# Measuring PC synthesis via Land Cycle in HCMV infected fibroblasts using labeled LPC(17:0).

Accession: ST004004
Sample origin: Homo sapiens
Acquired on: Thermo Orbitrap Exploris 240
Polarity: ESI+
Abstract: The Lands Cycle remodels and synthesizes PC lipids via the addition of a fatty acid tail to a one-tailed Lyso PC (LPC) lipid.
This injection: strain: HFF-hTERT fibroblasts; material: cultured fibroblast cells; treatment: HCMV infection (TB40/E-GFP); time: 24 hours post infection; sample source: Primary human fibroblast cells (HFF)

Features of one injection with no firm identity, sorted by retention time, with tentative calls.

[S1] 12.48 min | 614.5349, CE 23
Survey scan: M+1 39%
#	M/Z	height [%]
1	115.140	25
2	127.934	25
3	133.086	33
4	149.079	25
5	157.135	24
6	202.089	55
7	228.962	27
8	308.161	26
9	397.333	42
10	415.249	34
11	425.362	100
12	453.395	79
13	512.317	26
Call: Composition C36H72NO6+; not identified further. This scan alone may not settle the call.

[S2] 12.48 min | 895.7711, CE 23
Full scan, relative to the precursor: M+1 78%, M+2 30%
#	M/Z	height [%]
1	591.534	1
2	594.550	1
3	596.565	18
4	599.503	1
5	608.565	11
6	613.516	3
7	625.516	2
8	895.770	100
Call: Ion formula probably C56H104NaO6+.

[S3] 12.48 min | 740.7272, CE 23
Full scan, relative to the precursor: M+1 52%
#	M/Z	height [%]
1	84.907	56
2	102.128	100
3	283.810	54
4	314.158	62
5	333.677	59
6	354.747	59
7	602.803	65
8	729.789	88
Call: Ion formula probably C50H94NO2+. Much of the strong signal is not assigned to this ion.

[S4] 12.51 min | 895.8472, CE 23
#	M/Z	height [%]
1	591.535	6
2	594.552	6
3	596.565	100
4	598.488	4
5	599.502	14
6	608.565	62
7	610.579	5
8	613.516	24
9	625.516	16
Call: Ion formula probably C56H112NO6+. What was isolated is the M+1 isotope of that ion. The spectrum may be mixed.

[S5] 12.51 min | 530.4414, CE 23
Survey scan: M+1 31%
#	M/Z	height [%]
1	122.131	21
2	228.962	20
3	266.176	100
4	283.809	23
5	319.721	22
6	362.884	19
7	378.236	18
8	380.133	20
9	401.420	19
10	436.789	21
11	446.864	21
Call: Ion formula probably C30H60NO6+. Much of the strong signal is not assigned to this ion.

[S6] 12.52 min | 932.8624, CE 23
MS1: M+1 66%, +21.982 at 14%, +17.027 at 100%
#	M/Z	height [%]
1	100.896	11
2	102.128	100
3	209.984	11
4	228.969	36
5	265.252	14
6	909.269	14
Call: Ion formula probably C59H114NO6+. Likely class: Glycerolipids. (p = 0.82).
Peak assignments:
  m/z 265.252 C18H33O+

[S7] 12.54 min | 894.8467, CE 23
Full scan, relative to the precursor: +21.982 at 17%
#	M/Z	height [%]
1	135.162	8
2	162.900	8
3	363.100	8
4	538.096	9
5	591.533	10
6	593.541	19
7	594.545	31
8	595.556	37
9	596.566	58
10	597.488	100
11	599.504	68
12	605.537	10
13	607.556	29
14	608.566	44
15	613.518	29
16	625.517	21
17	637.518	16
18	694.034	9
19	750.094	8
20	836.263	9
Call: Composition C56H112NO6+; not identified further. Much of the strong signal is not assigned to this ion.

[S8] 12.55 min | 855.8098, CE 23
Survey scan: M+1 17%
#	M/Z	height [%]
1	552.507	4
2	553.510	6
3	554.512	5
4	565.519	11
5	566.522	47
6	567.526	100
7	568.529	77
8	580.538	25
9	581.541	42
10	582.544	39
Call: Ion formula probably C52H107N2O6+. Another ion of the same compound would help confirm this.
